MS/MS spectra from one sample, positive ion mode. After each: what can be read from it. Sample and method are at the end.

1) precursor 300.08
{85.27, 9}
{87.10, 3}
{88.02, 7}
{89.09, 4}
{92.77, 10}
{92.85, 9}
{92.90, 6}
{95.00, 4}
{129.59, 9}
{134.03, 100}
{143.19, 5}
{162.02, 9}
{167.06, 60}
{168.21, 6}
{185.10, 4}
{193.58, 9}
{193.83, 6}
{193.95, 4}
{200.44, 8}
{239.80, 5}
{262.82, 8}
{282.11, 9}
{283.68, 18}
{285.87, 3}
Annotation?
Tentative composition C10H14N5O4S+. A better scan would help confirm this. It comes off at 1.5 min.

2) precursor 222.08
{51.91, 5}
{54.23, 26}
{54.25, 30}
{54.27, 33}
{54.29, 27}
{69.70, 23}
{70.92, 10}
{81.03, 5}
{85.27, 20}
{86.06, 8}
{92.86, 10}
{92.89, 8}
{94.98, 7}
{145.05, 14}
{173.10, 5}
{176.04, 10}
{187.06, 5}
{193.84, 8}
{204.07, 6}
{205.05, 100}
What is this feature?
Tentative composition C8H16NO4S+. The call may need more than this one scan. It comes off at 1.5 min.

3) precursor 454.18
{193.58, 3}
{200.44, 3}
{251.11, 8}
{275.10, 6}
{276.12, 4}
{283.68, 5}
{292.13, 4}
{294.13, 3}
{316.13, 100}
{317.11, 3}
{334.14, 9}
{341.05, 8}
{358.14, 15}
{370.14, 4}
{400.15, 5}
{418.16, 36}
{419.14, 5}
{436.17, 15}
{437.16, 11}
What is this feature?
Tentative composition C20H28N3O9+. A better scan would help confirm this. It comes off at 1.6 min.

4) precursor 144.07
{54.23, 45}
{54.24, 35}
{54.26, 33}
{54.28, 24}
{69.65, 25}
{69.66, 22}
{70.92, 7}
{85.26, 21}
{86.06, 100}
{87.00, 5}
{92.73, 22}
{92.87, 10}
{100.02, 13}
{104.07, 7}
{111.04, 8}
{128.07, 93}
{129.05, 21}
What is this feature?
Tentative composition C6H10NO3+. A better scan would help confirm this. It comes off at 1.7 min.

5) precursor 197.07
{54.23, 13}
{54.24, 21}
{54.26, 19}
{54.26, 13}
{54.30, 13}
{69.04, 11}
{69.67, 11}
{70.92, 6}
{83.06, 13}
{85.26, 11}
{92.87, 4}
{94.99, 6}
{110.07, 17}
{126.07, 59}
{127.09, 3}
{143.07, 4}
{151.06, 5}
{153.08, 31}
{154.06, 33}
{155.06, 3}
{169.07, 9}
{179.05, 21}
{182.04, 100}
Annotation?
C7H9N4O3+; most likely C7H8N4O3 as [M+H]+. No structure assigned. A better scan would help confirm this. It comes off at 1.8 min.
Structure candidates for C7H8N4O3 [M+H]+, most likely first: 6,8-dihydroxy-3,7-dimethylpurin-2-one, Cn1c(=O)[nH]c(=O)c2c1[nH]c(=O)n2C: 0.30 | Cn1c(=O)[nH]c(=O)c2[nH]c(=O)n(C)c21: 0.10 | COc1nc2[nH]c(O)nc2c(=O)n1C (in silico): 0.03 | not listed: 0.57

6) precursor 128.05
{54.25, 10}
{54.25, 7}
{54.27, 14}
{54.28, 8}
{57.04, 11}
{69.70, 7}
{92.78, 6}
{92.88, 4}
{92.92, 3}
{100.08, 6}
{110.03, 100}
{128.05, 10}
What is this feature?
C4H6N3O2+; most likely C4H5N3O2 as [M+H]+. No structure assigned. A better scan would help confirm this. It comes off at 2.0 min.

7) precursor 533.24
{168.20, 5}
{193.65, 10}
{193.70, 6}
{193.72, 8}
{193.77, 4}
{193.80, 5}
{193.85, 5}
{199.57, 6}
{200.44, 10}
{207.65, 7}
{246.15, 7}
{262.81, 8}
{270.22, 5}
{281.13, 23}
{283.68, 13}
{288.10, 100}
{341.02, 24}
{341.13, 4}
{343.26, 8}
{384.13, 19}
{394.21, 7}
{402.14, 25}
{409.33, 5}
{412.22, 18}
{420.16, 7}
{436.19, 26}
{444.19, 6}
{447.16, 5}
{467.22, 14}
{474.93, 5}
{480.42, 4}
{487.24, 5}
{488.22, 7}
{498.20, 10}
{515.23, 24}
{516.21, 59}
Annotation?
Tentative composition C29H33N4O6+. A better scan would help confirm this. It comes off at 2.4 min.

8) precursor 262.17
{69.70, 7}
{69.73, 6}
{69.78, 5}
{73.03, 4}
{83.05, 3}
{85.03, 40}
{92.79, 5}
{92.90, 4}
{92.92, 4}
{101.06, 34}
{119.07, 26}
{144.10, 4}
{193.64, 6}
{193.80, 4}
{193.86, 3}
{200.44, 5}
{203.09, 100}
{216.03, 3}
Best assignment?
Tentative composition C12H24NO5+. A better scan would help confirm this. It comes off at 2.5 min.

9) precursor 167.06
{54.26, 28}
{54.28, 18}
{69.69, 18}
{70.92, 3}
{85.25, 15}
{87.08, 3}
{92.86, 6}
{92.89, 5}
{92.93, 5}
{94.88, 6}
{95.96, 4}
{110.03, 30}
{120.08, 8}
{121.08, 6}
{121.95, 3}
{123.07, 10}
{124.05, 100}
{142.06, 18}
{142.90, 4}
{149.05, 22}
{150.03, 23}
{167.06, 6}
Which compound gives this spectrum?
Composition C6H7N4O2+; not identified further. A better scan would help confirm this. It comes off at 2.5 min.

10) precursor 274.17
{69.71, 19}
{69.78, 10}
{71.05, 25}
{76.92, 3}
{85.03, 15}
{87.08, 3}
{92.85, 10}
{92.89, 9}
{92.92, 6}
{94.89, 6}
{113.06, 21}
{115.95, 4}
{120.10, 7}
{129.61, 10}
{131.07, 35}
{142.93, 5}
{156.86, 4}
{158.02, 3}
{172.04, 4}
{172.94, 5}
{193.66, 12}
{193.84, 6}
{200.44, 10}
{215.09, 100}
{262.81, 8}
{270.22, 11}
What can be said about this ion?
Tentative composition C13H24NO5+. A better scan would help confirm this. It comes off at 2.7 min.

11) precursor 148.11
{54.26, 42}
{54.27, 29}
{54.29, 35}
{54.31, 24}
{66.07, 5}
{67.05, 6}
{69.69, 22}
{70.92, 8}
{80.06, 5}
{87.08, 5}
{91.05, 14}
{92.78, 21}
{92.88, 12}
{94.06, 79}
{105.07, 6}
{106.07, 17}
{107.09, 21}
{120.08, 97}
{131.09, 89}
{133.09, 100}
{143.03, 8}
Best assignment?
Composition C10H14N+; not identified further. A better scan would help confirm this. It comes off at 3.3 min.

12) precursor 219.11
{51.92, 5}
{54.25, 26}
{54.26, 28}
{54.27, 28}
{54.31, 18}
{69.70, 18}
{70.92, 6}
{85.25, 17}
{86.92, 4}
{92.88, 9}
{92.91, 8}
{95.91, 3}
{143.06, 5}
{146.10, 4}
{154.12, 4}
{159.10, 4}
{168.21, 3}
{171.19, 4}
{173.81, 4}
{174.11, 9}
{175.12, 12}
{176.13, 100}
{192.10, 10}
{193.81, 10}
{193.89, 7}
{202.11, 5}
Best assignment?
Composition C12H15N2O2+; not identified further. A better scan would help confirm this. It comes off at 3.3 min.

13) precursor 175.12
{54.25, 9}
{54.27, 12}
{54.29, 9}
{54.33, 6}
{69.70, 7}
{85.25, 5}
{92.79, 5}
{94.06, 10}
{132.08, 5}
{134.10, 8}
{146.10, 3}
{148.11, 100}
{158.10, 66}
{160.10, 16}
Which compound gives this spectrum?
C11H15N2+; most likely C11H14N2 as [M+H]+. No structure assigned. A better scan would help confirm this. It comes off at 3.3 min.

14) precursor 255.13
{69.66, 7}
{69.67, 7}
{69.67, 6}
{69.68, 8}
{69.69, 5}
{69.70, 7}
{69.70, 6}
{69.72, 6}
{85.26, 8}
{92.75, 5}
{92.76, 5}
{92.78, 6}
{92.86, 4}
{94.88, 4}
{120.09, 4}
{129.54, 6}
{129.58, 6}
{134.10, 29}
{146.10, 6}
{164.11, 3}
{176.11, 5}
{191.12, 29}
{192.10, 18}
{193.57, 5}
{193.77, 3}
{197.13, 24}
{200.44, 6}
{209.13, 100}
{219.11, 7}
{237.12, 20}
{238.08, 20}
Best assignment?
C12H19N2O4+; most likely C12H18N2O4 as [M+H]+. No structure assigned. A better scan would help confirm this. It comes off at 3.8 min.
Structure candidates for C12H18N2O4 [M+H]+, most likely first: pyrraline, NC(CCCCn1c(C=O)ccc1CO)C(=O)O: 0.07 | NC(CCCCn1cccc1C(=O)CO)C(=O)O (in silico): 0.04 | not listed: 0.89

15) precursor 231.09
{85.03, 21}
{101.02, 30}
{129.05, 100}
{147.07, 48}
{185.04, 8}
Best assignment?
C10H15O6+; most likely C10H14O6 as [M+H]+. No structure assigned. A better scan would help confirm this. It comes off at 3.9 min.

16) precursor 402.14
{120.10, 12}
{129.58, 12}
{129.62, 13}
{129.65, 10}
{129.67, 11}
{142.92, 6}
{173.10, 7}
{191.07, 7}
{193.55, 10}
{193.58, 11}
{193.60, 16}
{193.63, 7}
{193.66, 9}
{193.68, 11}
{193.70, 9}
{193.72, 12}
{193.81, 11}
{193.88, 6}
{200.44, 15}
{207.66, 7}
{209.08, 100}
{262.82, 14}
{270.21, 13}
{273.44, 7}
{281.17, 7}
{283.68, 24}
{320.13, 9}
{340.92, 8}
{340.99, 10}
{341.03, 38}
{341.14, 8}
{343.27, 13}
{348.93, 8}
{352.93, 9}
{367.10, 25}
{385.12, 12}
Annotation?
Composition C17H24NO10+; not identified further. A better scan would help confirm this. It comes off at 4.1 min.

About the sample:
Organism or sample type: Homo sapiens
MS platform: LTQ Orbitrap
Treatment: blueberry (Vaccinium corymbosum) supplement
Material: urine
Method: positive ionization, DDA, LTQ Orbitrap
Time: 60 min
Dataset: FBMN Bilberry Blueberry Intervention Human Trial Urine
Keywords: Metabolomics, Clinical trial, Human Urine, High Resolution LC-MS
Accession: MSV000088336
